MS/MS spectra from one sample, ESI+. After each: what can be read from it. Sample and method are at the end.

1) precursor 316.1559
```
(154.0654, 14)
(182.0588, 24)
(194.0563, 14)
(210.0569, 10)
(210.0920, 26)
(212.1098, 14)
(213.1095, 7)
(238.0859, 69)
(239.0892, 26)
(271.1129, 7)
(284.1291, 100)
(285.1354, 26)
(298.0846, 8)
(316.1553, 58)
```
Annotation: Likely formula C18H21NO4 ([M+H]+, ion C18H22NO4+). Estimated probability 0.71. tR 2.9 min.
Assigned peaks: 316.1553 precursor | 284.1291 C17H18NO3+ loss of CH4O | 238.0859 C15H12NO2+ loss of C3H10O2 | 210.0920 C14H12NO+ loss of C4H10O3 | 194.0563 C10H10O4+• | 182.0588 C9H10O4+• | 154.0654 C11H8N+ loss of C7H14O4

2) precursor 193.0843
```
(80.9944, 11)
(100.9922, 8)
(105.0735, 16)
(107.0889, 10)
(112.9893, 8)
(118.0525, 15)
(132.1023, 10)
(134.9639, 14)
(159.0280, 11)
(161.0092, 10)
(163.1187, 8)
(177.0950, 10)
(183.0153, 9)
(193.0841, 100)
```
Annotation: Composition C9H14NaO3+; not identified further. Another ion of the same compound would help confirm this. tR 2.9 min.

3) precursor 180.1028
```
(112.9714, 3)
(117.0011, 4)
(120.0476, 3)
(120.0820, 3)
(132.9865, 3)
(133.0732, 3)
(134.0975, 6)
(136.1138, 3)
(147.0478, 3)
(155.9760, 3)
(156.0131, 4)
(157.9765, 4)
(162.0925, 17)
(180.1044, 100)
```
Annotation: Mass differences fit H2O to 162.0925, CO2 to 136.1138, CH2O2 to 134.0975, C2H4O2 to 120.0820. Candidate ion formulas, none certain: C10H14NO2+, score 0.73. If right, neutral C10H13NO2, [M+H]+. If C10H14NO2+: peaks explained: 162.0925 C10H12NO+, 134.0975 C9H12N+, 120.0820 C8H10N+. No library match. tR 3.0 min.

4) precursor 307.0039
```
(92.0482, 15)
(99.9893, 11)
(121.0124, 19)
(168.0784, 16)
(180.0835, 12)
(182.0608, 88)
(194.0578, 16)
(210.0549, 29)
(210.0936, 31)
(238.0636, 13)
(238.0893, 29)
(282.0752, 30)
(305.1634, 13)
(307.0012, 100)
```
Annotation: Composition C10H9ClN4NaO2S+; not identified further. Another ion of the same compound would help confirm this. Some main peaks are unassigned, so the spectrum may be mixed. tR 3.0 min.

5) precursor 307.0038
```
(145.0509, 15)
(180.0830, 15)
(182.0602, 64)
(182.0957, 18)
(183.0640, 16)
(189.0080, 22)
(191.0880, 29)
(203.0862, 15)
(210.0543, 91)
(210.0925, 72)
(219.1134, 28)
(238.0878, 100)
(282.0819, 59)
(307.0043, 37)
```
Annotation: Composition C10H9ClN4NaO2S+; not identified further. Another ion of the same compound would help confirm this. Some main peaks are unassigned, so the spectrum may be mixed. tR 3.0 min.

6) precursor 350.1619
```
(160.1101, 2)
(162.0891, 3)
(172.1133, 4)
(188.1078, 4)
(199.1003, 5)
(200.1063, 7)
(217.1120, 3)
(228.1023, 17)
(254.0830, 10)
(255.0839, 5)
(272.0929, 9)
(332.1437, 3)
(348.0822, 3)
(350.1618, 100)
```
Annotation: Mass differences fit C6H10O5 to 188.1078. No confident formula. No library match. tR 3.1 min.

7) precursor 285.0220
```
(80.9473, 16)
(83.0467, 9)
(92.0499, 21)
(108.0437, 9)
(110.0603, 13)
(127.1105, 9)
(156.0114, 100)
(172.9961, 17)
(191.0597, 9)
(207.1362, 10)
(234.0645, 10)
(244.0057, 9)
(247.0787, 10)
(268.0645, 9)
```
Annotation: Tentatively Sulfachloropyridazine, Nc1ccc(S(=O)(=O)Nc2ccc(Cl)nn2)cc1 (C10H9ClN4O2S, [M+H]+). Likely class: Benzene and substituted derivatives. Estimated probability 0.56. tR 3.1 min.
Assigned peaks: 156.0114 C6H6NO2S+ loss of C4H4ClN3 | 110.0603 C6H8NO+ loss of C4H2ClN3OS | 108.0437 C6H6NO+ loss of C4H4ClN3OS | 92.0499 C6H6N+ loss of C4H4ClN3O2S
Ranked candidates for C10H9ClN4O2S [M+H]+: 0.56 Sulfachloropyridazine, Nc1ccc(S(=O)(=O)Nc2ccc(Cl)nn2)cc1 | 0.28 Sulfaclozine, Nc1ccc(S(=O)(=O)Nc2cncc(Cl)n2)cc1 | 0.16 not listed

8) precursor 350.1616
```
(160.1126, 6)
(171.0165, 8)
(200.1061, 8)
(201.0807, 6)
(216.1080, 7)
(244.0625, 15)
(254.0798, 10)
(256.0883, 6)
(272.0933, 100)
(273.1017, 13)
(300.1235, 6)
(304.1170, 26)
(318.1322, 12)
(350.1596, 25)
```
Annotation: Ion formula probably C18H24NO6+. Estimated probability 0.57. tR 3.1 min.
Assigned peaks: 350.1596 precursor | 318.1322 C17H20NO5+ loss of CH4O | 304.1170 C16H18NO5+ loss of C2H6O | 300.1235 C17H18NO4+ loss of CH6O2 | 273.1017 C15H15NO4+• | 272.0933 C15H14NO4+ loss of C3H10O2 | 254.0798 C15H12NO3+ loss of C3H12O3 | 200.1061 C13H14NO+ loss of C5H10O5 | 160.1126 C11H14N+ loss of C7H10O6
Ranked candidates for C18H23NO6 [M+H]+: 0.38 CCOC(=O)C1(C#N)C(c2ccccc2)C(OC)(OC)C1(OC)OC | 0.05 CCOC(=O)c1[nH]c(C)c(-c2ccc(OC)c(OC)c2OC)c1CO | 0.57 not listed

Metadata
MS platform: maXis
Run type: pooled QC
Data set: CMI - UVA Fecal Metabolomics 10.11.2018
Keywords: CMI, GNPS, Fecal, Metabolomics
